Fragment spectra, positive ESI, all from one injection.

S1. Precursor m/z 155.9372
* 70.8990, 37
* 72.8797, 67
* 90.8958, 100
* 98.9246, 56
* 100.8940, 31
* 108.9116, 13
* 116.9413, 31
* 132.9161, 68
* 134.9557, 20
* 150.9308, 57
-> Likely inorganic or metal-containing ion. RT 9 s.

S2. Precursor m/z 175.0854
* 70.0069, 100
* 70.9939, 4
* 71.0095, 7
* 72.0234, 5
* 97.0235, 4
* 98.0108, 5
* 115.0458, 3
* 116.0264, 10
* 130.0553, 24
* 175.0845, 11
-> Likely inorganic or metal-containing ion. This scan alone may not settle the call. RT 14 s.

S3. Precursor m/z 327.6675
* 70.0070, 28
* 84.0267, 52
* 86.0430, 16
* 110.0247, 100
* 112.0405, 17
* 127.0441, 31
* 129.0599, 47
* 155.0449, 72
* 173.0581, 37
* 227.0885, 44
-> Low-mass fragments fit 110.0247 C5H4NO2+. RT 26 s.

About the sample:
Acquired on: impact HD
Preparation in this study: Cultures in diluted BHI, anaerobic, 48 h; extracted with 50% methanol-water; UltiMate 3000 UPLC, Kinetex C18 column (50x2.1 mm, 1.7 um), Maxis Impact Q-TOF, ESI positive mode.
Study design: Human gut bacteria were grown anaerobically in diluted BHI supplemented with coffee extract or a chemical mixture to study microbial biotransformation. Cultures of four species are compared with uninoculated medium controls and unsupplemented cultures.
Treatment: coffee extract
Setting: anaerobic
Run type: medium control
Medium: diluted BHI
Extract: 50% methanol-water
Time: 48 h
Title: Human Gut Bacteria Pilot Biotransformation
